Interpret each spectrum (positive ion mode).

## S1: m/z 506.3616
506.359 = 1000 C26H53NO6P+ precursor / 104.107 = 374 C5H14NO+ / 86.096 = 115 C5H12N+ / 184.072 = 82 C5H15NO4P+ / 227.123 = 77 / 181.025 = 63 C5H10O5P+ / 240.101 = 53 / 125.000 = 53 C2H6O4P+ / 60.081 = 35 C3H10N+ / 166.062 = 20 C5H13NO3P+
Assignment: Probably LPC O-18:2, C26H52NO6P, as [M+H]+.

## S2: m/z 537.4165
389.341 = 1000 C26H45O2+ (C6H12O4 lost) / 501.393 = 561 C32H53O4+ (2 H2O lost) / 81.069 = 463 C6H9+ / 95.085 = 433 C7H11+ / 279.231 = 397 C18H31O2+ / 293.247 = 374 C19H33O2+ / 519.402 = 349 / 123.117 = 267 C9H15+ / 483.382 = 251 C32H51O3+ (3 H2O lost) / 111.044 = 183 C6H7O2+
Assignment: C32H57O6+; most likely C32H56O6 as [M+H]+. No structure assigned.

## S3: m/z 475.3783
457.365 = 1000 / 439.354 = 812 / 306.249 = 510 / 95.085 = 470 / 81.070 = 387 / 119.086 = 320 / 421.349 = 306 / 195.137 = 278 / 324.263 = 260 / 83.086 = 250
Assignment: Ion formula probably C30H51O4+.

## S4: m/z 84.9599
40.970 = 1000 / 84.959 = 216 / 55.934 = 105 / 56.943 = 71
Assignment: Reads as inorganic or metal-containing ion.

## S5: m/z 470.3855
389.341 = 1000 C26H45O2+ (CH7NO3 lost) / 417.336 = 266 C27H45O3+ (2 H2O + NH3 lost) / 291.268 = 106 C20H35O+ (C7H17NO4 lost) / 99.080 = 90 C6H11O+ / 390.344 = 81 / 71.086 = 69 C5H11+ / 435.347 = 67 C27H47O4+ (H2O + NH3 lost) / 391.356 = 61 C26H47O2+ (CH5NO3 lost) / 399.324 = 60 C27H43O2+ (H9NO3 lost)
Assignment: Ion formula probably C27H52NO5+.

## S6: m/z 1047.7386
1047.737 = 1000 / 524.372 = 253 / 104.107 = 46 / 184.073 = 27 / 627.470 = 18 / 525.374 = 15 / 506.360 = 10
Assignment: The ion is C52H109N2O14P2+.

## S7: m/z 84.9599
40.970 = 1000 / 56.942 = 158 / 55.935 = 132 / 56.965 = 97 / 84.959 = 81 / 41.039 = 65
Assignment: Reads as inorganic or metal-containing ion.

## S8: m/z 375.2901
357.277 = 1000 / 291.231 = 646 C19H31O2+ (C5H8O lost) / 315.269 = 498 / 297.258 = 457 / 231.211 = 367 C17H27+ (C7H12O3 lost) / 175.147 = 342 C13H19+ / 375.288 = 342 C24H39O3+ precursor / 339.268 = 299 C24H35O+ (2 H2O lost) / 67.055 = 292 C5H7+ / 161.132 = 285 C12H17+
Assignment: The ion is C24H39O3+.

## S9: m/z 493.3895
457.367 = 1000 C30H49O3+ (2 H2O lost) / 439.355 = 602 C30H47O2+ (3 H2O lost) / 475.376 = 373 C30H51O4+ (H2O lost) / 99.080 = 264 C6H11O+ / 331.261 = 259 / 429.371 = 254 C29H49O2+ (CH2O2 + H2O lost) / 343.262 = 241 / 359.294 = 235 C24H39O2+ (C6H14O3 lost) / 141.128 = 191 / 83.085 = 124 C6H11+
Assignment: C30H53O5+; most likely C30H52O5 as [M+H]+. No structure assigned. Class: Fatty Acyls.

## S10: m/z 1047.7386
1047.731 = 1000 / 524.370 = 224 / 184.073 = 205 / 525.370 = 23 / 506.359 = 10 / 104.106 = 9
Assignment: Ion formula probably C52H109N2O14P2+.

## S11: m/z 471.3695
155.106 = 1000 C9H15O2+ / 95.085 = 896 C7H11+ / 263.236 = 711 / 109.101 = 640 C8H13+ / 83.085 = 626 C6H11+ / 245.226 = 516 C18H29+ / 281.247 = 450 C18H33O2+ (C9H18O4 lost) / 97.101 = 411 C7H13+ / 69.069 = 398 C5H9+ / 81.070 = 345 C6H9+
Assignment: Ion formula probably C27H51O6+.

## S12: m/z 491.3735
491.370 = 1000 C30H51O5+ precursor / 473.362 = 518 C30H49O4+ (H2O lost) / 57.070 = 450 C4H9+ / 109.100 = 320 C8H13+ / 437.343 = 296 / 377.269 = 271 C23H37O4+ (C7H14O lost) / 455.350 = 212 C30H47O3+ (2 H2O lost) / 341.246 = 208 / 329.247 = 183 C22H33O2+ (C8H18O3 lost) / 327.231 = 179
Assignment: C30H51O5+; most likely C30H50O5 as [M+H]+. No structure assigned.
Candidates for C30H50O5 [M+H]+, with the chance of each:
- CC1(C)CCCC(C)(C2CCC3(C)C2C(O)CC2C4(C)CC(O)(C(=O)O)C(C)(C)C4CCC23C)O1 (0.06)
- CC1(C)CCCC(C)(C2CCC3(C)C2C(O)CC2C(C)(CC(=O)O)C(C(C)(C)C=O)CCC23C)O1 (0.04)
- other (0.90)

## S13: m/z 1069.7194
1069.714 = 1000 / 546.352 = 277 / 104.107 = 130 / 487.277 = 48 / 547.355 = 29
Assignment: The ion is C52H108N2NaO14P2+.

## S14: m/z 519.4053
501.392 = 1000 C32H53O4+ (H2O lost) / 519.403 = 600 C32H55O5+ precursor / 483.382 = 565 C32H51O3+ (2 H2O lost) / 389.340 = 517 / 465.374 = 383 / 104.106 = 375 / 371.296 = 351 / 223.169 = 308 C14H23O2+ / 293.246 = 281 C19H33O2+ / 111.043 = 257 C6H7O2+
Assignment: Ion formula probably C32H55O5+.

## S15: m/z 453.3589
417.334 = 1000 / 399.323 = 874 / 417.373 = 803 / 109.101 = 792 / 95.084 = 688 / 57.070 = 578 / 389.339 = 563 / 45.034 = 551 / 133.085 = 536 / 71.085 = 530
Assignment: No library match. Formula: undetermined. Small ions: 109.101 C8H13+, 71.085 C5H11+, 57.070 C4H9+.

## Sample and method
Species: Homo sapiens
Mass spectrometer: 6545 Q-TOF LC/MS
Dose: 15 uL injection
Study: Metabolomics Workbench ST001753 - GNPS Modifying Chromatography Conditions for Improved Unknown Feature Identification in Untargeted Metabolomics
